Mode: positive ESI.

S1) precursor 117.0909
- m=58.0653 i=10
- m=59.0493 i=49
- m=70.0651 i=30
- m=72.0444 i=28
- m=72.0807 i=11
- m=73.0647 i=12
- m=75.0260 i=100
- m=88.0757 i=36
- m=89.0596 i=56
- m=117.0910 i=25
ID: Losses from the precursor: C2H4 to 89.0596. Small ions: 89.0596 C4H9O2+, 88.0757 C4H10NO+, 73.0647 C4H9O+, 72.0807 C4H10N+, 72.0444 C3H6NO+, 70.0651 C4H8N+, 59.0493 C3H7O+, 58.0653 C3H8N+. No confident formula. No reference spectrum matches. RT 10.0 min.

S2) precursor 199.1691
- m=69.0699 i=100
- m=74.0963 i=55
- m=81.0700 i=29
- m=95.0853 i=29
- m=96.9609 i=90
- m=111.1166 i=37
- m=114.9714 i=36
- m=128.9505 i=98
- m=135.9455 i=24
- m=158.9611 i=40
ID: C12H23O2+; most likely C12H22O2 as [M+H]+. No structure assigned. Much of the strong signal is not assigned to this ion. RT 9.5 min.

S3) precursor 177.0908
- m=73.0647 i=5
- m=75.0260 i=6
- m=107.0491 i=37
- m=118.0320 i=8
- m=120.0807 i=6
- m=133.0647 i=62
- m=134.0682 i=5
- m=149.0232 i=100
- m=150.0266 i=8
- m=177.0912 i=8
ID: Ion formula probably C11H13O2+. RT 10.0 min.

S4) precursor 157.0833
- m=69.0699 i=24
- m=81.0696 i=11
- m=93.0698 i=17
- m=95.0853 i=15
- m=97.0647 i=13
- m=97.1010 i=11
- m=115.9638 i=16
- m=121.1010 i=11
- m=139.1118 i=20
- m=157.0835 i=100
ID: Ion formula probably C6H14NaO3+. The call may need more than this one scan. RT 10.0 min.

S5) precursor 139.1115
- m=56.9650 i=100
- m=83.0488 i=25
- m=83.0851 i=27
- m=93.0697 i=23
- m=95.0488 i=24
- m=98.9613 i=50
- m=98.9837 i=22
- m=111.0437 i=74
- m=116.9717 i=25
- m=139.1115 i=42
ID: Composition C9H15O+; not identified further. RT 9.5 min.

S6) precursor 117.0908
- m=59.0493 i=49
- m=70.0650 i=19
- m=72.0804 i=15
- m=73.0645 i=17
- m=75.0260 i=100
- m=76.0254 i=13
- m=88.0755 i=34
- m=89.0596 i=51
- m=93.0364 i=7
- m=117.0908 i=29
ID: Losses from the precursor: C2H4 to 89.0596. Small ions: 89.0596 C4H9O2+, 88.0755 C4H10NO+, 72.0804 C4H10N+, 70.0650 C4H8N+, 59.0493 C3H7O+. No confident formula. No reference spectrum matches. RT 9.6 min.

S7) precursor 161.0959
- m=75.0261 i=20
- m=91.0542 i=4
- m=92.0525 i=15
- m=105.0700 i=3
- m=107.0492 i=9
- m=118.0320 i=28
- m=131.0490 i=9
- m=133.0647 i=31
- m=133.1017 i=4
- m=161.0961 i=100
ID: Composition C11H13O+; not identified further. RT 9.9 min.

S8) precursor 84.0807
- m=50.0528 i=12
- m=56.0496 i=73 (C3H6N+ (loss of C2H4))
- m=67.0541 i=31 (C5H7+ (loss of NH3))
- m=84.0808 i=100 (C5H10N+ (precursor))
ID: C5H10N+; most likely C5H9N as [M+H]+. No structure assigned. (p = 0.84). RT 9.8 min.
Possible structures for C5H9N [M+H]+ (probability): 2-methyl-3-methylideneazetidine, C=C1CNC1C (10%); 2-Methylbutyronitrile, CCC(C)C#N (6%); 2-ethylidenecyclopropan-1-amine, CC=C1CC1N (4%); not listed (80%)

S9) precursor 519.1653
- m=97.0282 i=12 (C5H5O2+)
- m=107.0489 i=100 (C7H7O+)
- m=123.0443 i=11 (C7H7O2+)
- m=137.0595 i=11 (C8H9O2+)
- m=213.0549 i=22 (C13H9O3+)
- m=293.0809 i=12 (C18H13O4+)
- m=295.0591 i=18 (C17H11O5+)
- m=311.0905 i=27 (C18H15O5+)
- m=321.0753 i=39 (C19H13O5+)
- m=339.0856 i=25 (C19H15O6+)
ID: Ion formula probably C29H27O9+. This ion alone may not settle the call. (p = 0.83). RT 9.6 min.

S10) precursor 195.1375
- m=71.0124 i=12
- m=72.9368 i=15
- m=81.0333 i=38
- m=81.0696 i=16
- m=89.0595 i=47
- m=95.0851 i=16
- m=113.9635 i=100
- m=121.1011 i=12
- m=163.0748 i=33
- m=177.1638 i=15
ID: C12H19O2+; most likely C12H18O2 as [M+H]+. No structure assigned. Much of the strong signal is not assigned to this ion. RT 9.9 min.

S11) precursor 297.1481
- m=107.0491 i=80 (C7H7O+)
- m=121.0283 i=14 (C7H5O2+)
- m=123.0439 i=9 (C7H7O2+)
- m=133.0647 i=100 (C9H9O+)
- m=134.0680 i=4
- m=137.0232 i=18 (C7H5O3+)
- m=147.0440 i=12 (C9H7O2+)
- m=159.0804 i=10 (C11H11O+)
- m=185.0963 i=5 (C13H13O+)
- m=257.0805 i=67
ID: C19H21O3+; most likely C19H20O3 as [M+H]+. No structure assigned. (p = 0.82). RT 9.9 min.

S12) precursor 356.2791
- m=107.0490 i=14 (C7H7O+)
- m=118.0775 i=18 (C9H10+•)
- m=133.0647 i=4 (C9H9O+)
- m=133.1013 i=3
- m=160.1242 i=3
- m=161.0958 i=100 (C11H13O+)
- m=176.1194 i=31 (C12H16O+•)
- m=177.0907 i=47 (C11H13O2+)
- m=249.1846 i=91
- m=250.1884 i=9
ID: [M+NH4]+ of C20H34O4; best candidate, uncertain: 1,4-bis(2-tert-butylperoxypropan-2-yl)benzene, CC(C)(C)OOC(C)(C)c1ccc(C(C)(C)OOC(C)(C)C)cc1. (p = 0.56). RT 9.7 min.
Possible structures for C20H34O4 [M+NH4]+ (probability): 1,4-bis(2-tert-butylperoxypropan-2-yl)benzene, CC(C)(C)OOC(C)(C)c1ccc(C(C)(C)OOC(C)(C)C)cc1 (56%); not listed (44%)

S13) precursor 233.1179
- m=69.0699 i=7 (C5H9+)
- m=107.0490 i=49 (C7H7O+)
- m=111.0438 i=29 (C6H7O2+)
- m=133.0649 i=29 (C9H9O+)
- m=133.1015 i=8 (C10H13+)
- m=135.0435 i=10 (C8H7O2+ (loss of C6H10O))
- m=155.0704 i=37 (C8H11O3+ (loss of C6H6))
- m=173.0813 i=48
- m=173.0944 i=7
- m=217.1071 i=100
ID: Ion formula probably C14H17O3+. This scan alone may not settle the call. (p = 0.84). RT 10.0 min.
Possible structures (probability): CC=CCCC1Cc2cccc(O)c2C(=O)O1 as [M+H]+ (in silico) (9%); 8-hydroxy-3-(4-hydroxypentyl)-3,4-dihydroisochromen-1-one, CC(O)CCCC1Cc2cccc(O)c2C(=O)O1 as [M+H-H2O]+ (3%); not listed (88%)

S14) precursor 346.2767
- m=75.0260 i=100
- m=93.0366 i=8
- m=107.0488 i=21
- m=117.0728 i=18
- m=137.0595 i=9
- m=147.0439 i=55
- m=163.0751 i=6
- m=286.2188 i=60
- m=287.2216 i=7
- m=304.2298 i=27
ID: Losses from the precursor: C3H6 to 304.2298. Formula candidates: C19H40NO2S+, score 0.30. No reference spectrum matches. RT 9.8 min.

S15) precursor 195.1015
- m=71.0127 i=20 (C3H3O2+)
- m=81.0334 i=57 (C5H5O+)
- m=89.0596 i=60
- m=107.0854 i=19 (C8H11+ (loss of C3H4O3))
- m=113.9636 i=100
- m=121.1011 i=24 (C9H13+ (loss of C2H2O3))
- m=133.0860 i=19
- m=163.0750 i=53 (C10H11O2+ (loss of CH4O))
- m=177.0909 i=22 (C11H13O2+ (loss of H2O))
- m=177.1634 i=39
ID: C11H15O3+; most likely C11H14O3 as [M+H]+. No structure assigned. (p = 0.89). RT 9.8 min.

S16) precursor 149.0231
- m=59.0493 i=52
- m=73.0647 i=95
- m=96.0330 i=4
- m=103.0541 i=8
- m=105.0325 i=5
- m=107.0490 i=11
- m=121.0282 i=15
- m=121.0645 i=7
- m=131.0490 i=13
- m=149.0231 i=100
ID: Ion formula probably C8H5O3+. The call may need more than this one scan. Much of the strong signal is not assigned to this ion. RT 9.6 min.

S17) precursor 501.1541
- m=107.0490 i=100 (C7H7O+)
- m=123.0442 i=7 (C7H7O2+)
- m=201.0541 i=9 (C12H9O3+)
- m=207.0647 i=20 (C11H11O4+)
- m=213.0545 i=16 (C13H9O3+)
- m=277.0859 i=15 (C18H13O3+)
- m=279.0652 i=13 (C17H11O4+)
- m=293.0806 i=9 (C18H13O4+)
- m=311.0911 i=31 (C18H15O5+)
- m=321.0753 i=26 (C19H13O5+)
ID: C29H25O8+; most likely C29H24O8 as [M+H]+. No structure assigned. This scan alone may not settle the call. (p = 0.86). RT 9.7 min.
Possible structures for C29H24O8 [M+H]+ (probability): Oc1ccc(C2Oc3cc(O)ccc3C(c3c(O)cc(O)cc3C=Cc3ccc(O)c(O)c3)C2O)cc1 (15%); not listed (85%)

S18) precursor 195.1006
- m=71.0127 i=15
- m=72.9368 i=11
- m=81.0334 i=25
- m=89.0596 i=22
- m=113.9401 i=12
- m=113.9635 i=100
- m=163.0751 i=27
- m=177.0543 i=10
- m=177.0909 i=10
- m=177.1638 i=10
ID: C11H15O3+; most likely C11H14O3 as [M+H]+. No structure assigned. Much of the strong signal is not assigned to this ion. RT 9.6 min.

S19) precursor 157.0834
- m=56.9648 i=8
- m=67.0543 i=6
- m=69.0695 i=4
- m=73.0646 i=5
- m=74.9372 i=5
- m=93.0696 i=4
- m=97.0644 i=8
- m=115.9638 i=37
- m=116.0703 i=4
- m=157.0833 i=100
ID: Ion formula probably C6H14NaO3+. The call may need more than this one scan. RT 9.6 min.

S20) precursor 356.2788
- m=107.0491 i=4 (C7H7O+)
- m=118.0773 i=19 (C9H10+•)
- m=137.0599 i=3
- m=160.1246 i=8
- m=161.0959 i=98 (C11H13O+)
- m=162.0990 i=5
- m=176.1194 i=36 (C12H16O+•)
- m=177.0910 i=42 (C11H13O2+)
- m=249.1845 i=100
- m=250.1873 i=10
ID: Ion formula probably C20H38NO4+. (p = 0.78). RT 9.5 min.

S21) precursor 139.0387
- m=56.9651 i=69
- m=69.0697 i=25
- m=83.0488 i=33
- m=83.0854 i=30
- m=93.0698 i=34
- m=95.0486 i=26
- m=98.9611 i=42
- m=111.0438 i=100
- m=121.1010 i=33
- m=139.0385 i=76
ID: Composition C7H7O3+; not identified further. RT 9.6 min.

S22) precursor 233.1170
- m=83.0490 i=25 (C5H7O+)
- m=111.0440 i=24 (C6H7O2+)
- m=121.0649 i=4 (C8H9O+)
- m=135.0438 i=100 (C8H7O2+ (loss of C6H10O))
- m=151.0752 i=20 (C9H11O2+ (loss of C5H6O))
- m=155.0701 i=37 (C8H11O3+ (loss of C6H6))
- m=173.0807 i=38
- m=199.0969 i=13
- m=217.1067 i=88
- m=233.1182 i=11 (C14H17O3+ (precursor))
ID: Composition C14H17O3+; not identified further. This scan alone may not settle the call. (p = 0.98). RT 9.5 min.

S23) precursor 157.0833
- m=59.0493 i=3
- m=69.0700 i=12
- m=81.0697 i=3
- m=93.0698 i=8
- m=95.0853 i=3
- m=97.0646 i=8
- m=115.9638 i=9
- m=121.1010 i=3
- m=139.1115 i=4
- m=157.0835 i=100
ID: Ion formula probably C6H14NaO3+. The call may need more than this one scan. RT 9.8 min.

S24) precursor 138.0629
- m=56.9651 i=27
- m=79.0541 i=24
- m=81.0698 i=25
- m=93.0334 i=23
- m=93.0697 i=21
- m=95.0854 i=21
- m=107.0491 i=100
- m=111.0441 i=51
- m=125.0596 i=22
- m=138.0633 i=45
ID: Composition C8H9O2+; not identified further. What was isolated is the M+1 isotope of that ion. (p = 0.97). RT 9.9 min.

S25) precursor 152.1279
- m=59.0493 i=6 (C3H7O+ (loss of C3H11NO2))
- m=73.0647 i=100 (C4H9O+ (loss of C2H9NO2))
- m=74.0680 i=5
- m=89.0596 i=59 (C4H9O2+ (loss of C2H9NO))
- m=93.0697 i=6
- m=107.0854 i=3
- m=111.9682 i=3
- m=117.0908 i=18 (C6H13O2+ (loss of H2O + NH3))
- m=123.0438 i=4
- m=135.1014 i=38 (C6H15O3+ (loss of NH3))
ID: [M+NH4]+ of C6H14O3; best candidate, uncertain: 2-(2-Ethoxyethoxy)ethanol, CCOCCOCCO. (p = 0.54). RT 9.5 min.
Possible structures for C6H14O3 [M+NH4]+ (probability): 2-(2-Ethoxyethoxy)ethanol, CCOCCOCCO (54%); not listed (46%)

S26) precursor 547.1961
- m=107.0490 i=100 (C7H7O+)
- m=123.0439 i=24 (C7H7O2+)
- m=137.0596 i=65 (C8H9O2+)
- m=153.0542 i=10 (C8H9O3+)
- m=245.0806 i=21 (C14H13O4+)
- m=255.0655 i=13 (C15H11O4+)
- m=255.1012 i=11 (C16H15O3+)
- m=257.0802 i=16 (C15H13O4+)
- m=269.0808 i=12 (C16H13O4+)
- m=285.0758 i=9 (C16H13O5+)
ID: Ion formula probably C31H31O9+. (p = 0.51). RT 9.5 min.

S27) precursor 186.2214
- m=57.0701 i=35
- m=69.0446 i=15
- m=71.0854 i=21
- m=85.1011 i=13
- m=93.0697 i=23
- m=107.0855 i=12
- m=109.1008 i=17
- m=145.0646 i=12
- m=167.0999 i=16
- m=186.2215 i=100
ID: Composition C12H28N+; not identified further. RT 9.5 min.

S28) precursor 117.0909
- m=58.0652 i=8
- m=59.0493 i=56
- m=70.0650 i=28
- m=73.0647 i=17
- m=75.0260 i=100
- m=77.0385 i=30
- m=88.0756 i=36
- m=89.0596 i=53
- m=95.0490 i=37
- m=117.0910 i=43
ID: Possibly a dimer of the ion at 59.0493. Losses from the precursor: C2H4 to 89.0596. Small ions: 89.0596 C4H9O2+, 88.0756 C4H10NO+, 73.0647 C4H9O+, 70.0650 C4H8N+, 59.0493 C3H7O+, 58.0652 C3H8N+. No confident formula. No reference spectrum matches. RT 9.8 min.

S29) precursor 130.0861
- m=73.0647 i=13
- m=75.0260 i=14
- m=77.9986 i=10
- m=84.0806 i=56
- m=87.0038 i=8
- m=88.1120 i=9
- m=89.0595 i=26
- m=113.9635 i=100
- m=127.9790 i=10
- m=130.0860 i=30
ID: C6H12NO2+; most likely C6H11NO2 as [M+H]+. No structure assigned. RT 9.7 min.

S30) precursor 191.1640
- m=57.0702 i=16 (C4H9+)
- m=59.0494 i=100 (C3H7O+)
- m=73.0647 i=16 (C4H9O+)
- m=101.0597 i=16 (C5H9O2+ (loss of C5H14O))
- m=107.0491 i=19
- m=108.9039 i=12
- m=121.0283 i=22
- m=147.0803 i=15
- m=149.0232 i=17
- m=149.9306 i=7
ID: C10H23O3+; most likely C10H22O3 as [M+H]+. No structure assigned. Likely class: Organooxygen compounds. (p = 0.89). RT 10.0 min.

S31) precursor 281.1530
- m=107.0489 i=100 (C7H7O+)
- m=108.0523 i=4
- m=121.0645 i=5 (C8H9O+)
- m=133.0646 i=36 (C9H9O+)
- m=145.0649 i=6 (C10H9O+)
- m=147.0802 i=24 (C10H11O+)
- m=149.0231 i=11
- m=150.0266 i=11
- m=161.0957 i=5 (C11H13O+)
- m=187.1114 i=37 (C13H15O+ (loss of C6H6O))
ID: Composition C19H21O2+; not identified further. This scan alone may not settle the call. (p = 0.91). RT 9.6 min.

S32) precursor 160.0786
- m=74.0420 i=10
- m=75.0260 i=64 (C3H7S+ (loss of C4H7NO))
- m=92.0525 i=60 (C3H10NS+ (loss of C4H4O))
- m=95.0854 i=6 (C7H11+ (loss of H3NOS))
- m=107.0490 i=33
- m=113.9636 i=22
- m=117.9592 i=10
- m=118.0317 i=100 (C4H8NOS+ (loss of C3H6))
- m=133.0645 i=32
- m=136.0426 i=20
ID: Ion formula probably C7H14NOS+. (p = 0.57). RT 9.6 min.

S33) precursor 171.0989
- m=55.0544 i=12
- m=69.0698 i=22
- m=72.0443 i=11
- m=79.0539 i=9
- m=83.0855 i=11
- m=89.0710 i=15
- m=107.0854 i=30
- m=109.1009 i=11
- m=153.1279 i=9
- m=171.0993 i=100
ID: Composition C7H16NaO3+; not identified further. This ion alone may not settle the call. RT 9.9 min.

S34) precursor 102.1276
- m=56.9650 i=5
- m=58.0651 i=3 (C3H8N+ (loss of C3H8))
- m=60.0445 i=1
- m=61.0074 i=1
- m=61.0398 i=6
- m=70.0125 i=2
- m=72.0806 i=2 (C4H10N+ (loss of C2H6))
- m=74.0599 i=2
- m=74.0964 i=15 (C4H12N+ (loss of C2H4))
- m=102.1276 i=100 (C6H16N+ (precursor))
ID: [M+H]+ of C6H15N; best candidate, uncertain: Triethylamine, CCN(CC)CC. (p = 0.70). RT 9.6 min.
Possible structures for C6H15N [M+H]+ (probability): Triethylamine, CCN(CC)CC (70%); hexylamine, CCCCCCN (4%); not listed (26%)

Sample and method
The study covers: Aspergillaceae sp., Meruliaceae sp.
MS platform: Q Exactive Plus
Material: unwetted wood shavings
Extract: 50/50 methanol/water
Dataset: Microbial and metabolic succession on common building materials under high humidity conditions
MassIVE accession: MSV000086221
